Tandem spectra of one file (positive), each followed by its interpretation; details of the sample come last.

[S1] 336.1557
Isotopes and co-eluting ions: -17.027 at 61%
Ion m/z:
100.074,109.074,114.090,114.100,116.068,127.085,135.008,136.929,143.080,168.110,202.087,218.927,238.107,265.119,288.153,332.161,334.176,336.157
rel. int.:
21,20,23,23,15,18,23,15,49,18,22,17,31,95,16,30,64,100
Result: Mass differences fit CH4S to 288.153. Low-mass fragments fit 143.080 C6H11N2O2+. Formula: undetermined. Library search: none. Retention 9.7 min. CE 24.

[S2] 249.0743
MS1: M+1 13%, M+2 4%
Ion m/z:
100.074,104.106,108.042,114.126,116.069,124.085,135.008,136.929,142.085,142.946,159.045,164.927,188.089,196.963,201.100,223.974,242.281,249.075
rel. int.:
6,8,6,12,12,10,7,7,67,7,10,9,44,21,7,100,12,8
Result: Low-mass fragments fit 124.085 C6H10N3+, 116.069 C5H10NO2+, 104.106 C5H14NO+. Formula: undetermined. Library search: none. Retention 9.5 min. CE 17.

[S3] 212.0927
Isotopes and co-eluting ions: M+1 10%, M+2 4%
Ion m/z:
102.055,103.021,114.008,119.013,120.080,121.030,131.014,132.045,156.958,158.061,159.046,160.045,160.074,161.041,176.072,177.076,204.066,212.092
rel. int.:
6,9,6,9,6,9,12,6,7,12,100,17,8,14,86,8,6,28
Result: Mass differences fit 2 H2O to 176.072, 3 H2O to 158.061. Low-mass fragments fit 120.080 C8H10N+, 102.055 C4H8NO2+. Ranked ion formulas (unconfirmed): C7H18NO4S+ (38% of fragment height). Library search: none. Retention 9.4 min. CE 14.5.

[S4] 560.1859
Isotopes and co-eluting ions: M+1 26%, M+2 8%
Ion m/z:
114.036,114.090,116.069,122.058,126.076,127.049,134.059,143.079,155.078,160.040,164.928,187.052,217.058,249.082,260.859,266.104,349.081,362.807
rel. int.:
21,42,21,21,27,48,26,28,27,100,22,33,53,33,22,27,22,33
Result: Low-mass fragments fit 127.049 C5H7N2O2+, 116.069 C5H10NO2+. Formula: undetermined. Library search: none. Retention 9.9 min. CE 42.

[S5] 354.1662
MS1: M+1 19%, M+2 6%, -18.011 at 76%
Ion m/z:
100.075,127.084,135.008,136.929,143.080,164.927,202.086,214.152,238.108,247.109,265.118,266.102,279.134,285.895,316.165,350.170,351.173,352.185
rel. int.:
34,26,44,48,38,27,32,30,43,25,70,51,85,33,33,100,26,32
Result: Mass differences fit C2H5NO2 to 279.134. Low-mass fragments fit 143.080 C6H11N2O2+. Formula: undetermined. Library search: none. Retention 9.6 min. CE 26.

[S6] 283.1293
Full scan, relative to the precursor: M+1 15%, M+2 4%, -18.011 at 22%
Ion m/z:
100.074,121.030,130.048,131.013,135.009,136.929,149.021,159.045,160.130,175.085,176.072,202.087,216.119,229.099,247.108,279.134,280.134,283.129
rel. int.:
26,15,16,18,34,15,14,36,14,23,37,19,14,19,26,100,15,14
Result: Likely metal adduct ion. Confidence 0.54. Retention 9.8 min. CE 20.

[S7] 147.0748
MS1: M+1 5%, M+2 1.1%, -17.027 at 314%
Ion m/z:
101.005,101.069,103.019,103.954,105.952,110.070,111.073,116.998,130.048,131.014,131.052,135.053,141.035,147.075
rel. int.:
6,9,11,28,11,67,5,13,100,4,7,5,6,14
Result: Ion formula probably C5H11N2O3+. Another ion of the same compound would help confirm this. Retention 9.8 min. CE 9.3.

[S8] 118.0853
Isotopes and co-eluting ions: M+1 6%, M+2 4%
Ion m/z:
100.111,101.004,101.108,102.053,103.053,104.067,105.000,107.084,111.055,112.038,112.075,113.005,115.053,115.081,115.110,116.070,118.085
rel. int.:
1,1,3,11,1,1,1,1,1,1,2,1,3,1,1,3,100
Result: Composition C5H12NO2+; not identified further. A better scan would help confirm this. Retention 9.7 min. CE 7.

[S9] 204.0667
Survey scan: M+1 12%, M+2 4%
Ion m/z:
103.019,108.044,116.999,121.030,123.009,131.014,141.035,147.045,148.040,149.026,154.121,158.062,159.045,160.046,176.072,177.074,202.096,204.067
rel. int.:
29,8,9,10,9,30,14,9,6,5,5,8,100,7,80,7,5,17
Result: Mass differences fit CO to 176.072, CH3NO to 159.045. Low-mass fragments fit 108.044 C6H6NO+. Ranked ion formulas (unconfirmed): C8H14NO3S+ (45% of fragment height). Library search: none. Retention 9.5 min. CE 14.

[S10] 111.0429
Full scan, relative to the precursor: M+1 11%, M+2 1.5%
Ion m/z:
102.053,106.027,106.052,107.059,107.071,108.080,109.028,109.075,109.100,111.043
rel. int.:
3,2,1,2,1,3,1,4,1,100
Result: Low-mass fragments fit 109.028 C6H5O2+. Formula: undetermined. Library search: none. Retention 9.4 min. CE 6.

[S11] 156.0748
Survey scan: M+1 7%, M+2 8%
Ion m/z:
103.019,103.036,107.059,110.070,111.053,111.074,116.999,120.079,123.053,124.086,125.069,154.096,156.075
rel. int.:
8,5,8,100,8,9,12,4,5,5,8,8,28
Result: Likely histidine, NC(Cc1c[nH]cn1)C(=O)O (C6H9N3O2, [M+H]+). Class: Carboxylic acids and derivatives. Confidence 0.88. Retention 9.4 min. CE 10.
Peak assignments: 110.070 C5H8N3+ histidine immonium; 156.075 precursor
Candidates for C6H9N3O2 [M+H]+, with the chance of each: histidine, NC(Cc1c[nH]cn1)C(=O)O: 0.88; not listed: 0.12

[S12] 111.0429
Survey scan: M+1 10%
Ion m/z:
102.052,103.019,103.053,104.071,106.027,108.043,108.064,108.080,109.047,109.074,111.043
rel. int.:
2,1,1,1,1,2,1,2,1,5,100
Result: Ion formula probably C6H7O2+. Possibly formed in the source. Retention 9.9 min. CE 6.

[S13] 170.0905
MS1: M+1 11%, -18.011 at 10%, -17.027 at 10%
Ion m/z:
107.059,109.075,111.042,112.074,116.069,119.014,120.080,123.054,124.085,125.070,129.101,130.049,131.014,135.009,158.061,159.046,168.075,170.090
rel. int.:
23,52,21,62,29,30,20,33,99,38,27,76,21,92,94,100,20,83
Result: Ion formula probably C7H12N3O2+. A better scan would help confirm this. Much of the strong signal is not assigned to this ion. Retention 9.4 min. CE 11.

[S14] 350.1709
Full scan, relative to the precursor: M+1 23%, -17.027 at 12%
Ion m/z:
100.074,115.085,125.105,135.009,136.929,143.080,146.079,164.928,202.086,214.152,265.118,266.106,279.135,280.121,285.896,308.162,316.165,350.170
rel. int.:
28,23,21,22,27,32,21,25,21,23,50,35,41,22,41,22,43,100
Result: Low-mass fragments fit 146.079 C6H12NO3+, 143.080 C6H11N2O2+, 115.085 C5H11N2O+. Formula: undetermined. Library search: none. Retention 9.5 min. CE 26.

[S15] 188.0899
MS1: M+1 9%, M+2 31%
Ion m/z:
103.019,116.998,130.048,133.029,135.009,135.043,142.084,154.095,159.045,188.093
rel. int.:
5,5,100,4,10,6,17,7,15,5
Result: Ion C8H14NO4+, likely [M+H]+ of C8H13NO4; structure open. Confidence 0.76. Retention 9.4 min. CE 13.
Peak assignments: 130.048 C5H8NO3+ (loss of C3H6O); 135.043 C8H7O2+ (loss of 2 H2O + NH3)

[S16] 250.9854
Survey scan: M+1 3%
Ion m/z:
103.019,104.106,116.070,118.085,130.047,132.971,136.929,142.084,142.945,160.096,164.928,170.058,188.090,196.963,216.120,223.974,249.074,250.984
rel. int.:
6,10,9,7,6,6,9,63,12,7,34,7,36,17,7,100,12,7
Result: Mass differences fit HCN to 223.974. Formula: undetermined. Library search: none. Retention 9.5 min. CE 18.

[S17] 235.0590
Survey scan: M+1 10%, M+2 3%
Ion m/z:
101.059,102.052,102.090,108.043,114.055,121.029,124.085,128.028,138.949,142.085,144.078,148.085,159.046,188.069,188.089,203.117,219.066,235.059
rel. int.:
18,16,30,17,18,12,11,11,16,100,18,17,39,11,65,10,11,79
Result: Low-mass fragments fit 124.085 C6H10N3+. Formula: undetermined. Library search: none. Retention 9.6 min. CE 16.

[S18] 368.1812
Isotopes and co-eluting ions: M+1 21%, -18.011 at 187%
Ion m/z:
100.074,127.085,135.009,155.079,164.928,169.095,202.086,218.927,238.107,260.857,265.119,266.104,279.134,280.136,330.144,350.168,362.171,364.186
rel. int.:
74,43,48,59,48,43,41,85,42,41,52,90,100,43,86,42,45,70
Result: Formula: undetermined. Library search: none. Retention 9.8 min. CE 27.

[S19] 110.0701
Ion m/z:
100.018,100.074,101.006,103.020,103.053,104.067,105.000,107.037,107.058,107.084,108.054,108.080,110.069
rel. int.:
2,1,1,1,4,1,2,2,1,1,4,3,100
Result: Composition C5H8N3+; not identified further. Possibly formed in the source. Retention 10.0 min. CE 6.

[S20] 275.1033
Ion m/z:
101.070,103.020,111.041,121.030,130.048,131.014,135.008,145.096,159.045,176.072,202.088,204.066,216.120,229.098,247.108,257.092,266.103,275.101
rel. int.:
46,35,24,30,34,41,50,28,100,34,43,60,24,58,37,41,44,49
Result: Mass differences fit H2O to 257.092, CO to 247.108, CH2O2 to 229.098. Low-mass fragments fit 130.048 C5H8NO3+, 101.070 C4H9N2O+. Formula: undetermined. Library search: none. Retention 9.9 min. CE 20.

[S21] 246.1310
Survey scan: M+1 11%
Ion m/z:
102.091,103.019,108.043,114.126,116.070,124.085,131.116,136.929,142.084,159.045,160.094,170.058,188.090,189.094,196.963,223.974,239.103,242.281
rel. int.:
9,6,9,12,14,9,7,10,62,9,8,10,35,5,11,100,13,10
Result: Low-mass fragments fit 124.085 C6H10N3+, 116.070 C5H10NO2+, 114.126 C7H16N+. Formula: undetermined. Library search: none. Retention 9.7 min. CE 17.

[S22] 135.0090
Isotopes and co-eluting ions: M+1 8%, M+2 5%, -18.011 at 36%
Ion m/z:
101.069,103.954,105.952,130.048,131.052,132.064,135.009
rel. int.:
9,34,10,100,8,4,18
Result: Formula: undetermined. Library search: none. Retention 9.7 min. CE 8.

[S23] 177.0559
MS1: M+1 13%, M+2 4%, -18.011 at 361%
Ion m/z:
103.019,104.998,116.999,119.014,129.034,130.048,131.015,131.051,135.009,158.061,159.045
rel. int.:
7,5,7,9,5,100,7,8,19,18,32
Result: Probably not a sample metabolite as such: iron adduct ion, FeC6H17O2+. Confidence 0.85. Retention 10.0 min. CE 11.7.

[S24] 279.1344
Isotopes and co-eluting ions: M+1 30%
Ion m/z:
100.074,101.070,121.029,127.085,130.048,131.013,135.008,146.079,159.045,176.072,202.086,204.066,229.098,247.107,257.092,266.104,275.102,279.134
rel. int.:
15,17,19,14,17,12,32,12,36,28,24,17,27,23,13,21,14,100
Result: Mass differences fit CH4O to 247.107. Low-mass fragments fit 130.048 C5H8NO3+, 101.070 C4H9N2O+. Formula: undetermined. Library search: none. Retention 9.7 min. CE 20.

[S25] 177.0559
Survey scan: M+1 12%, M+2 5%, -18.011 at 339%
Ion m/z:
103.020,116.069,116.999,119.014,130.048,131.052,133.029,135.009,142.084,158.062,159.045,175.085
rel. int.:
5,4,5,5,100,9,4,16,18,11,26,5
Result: Probably not a sample metabolite as such: iron adduct ion, FeC6H17O2+. Confidence 0.85. Retention 9.6 min. CE 11.7.

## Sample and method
Organism: Homo sapiens
Instrument: Agilent 6550 QTOF
This injection: material: follicular fluid; method: HILIC positive mode; clinical group: unexplained infertility; fertility status: UI; sample source: Follicular fluid
Study: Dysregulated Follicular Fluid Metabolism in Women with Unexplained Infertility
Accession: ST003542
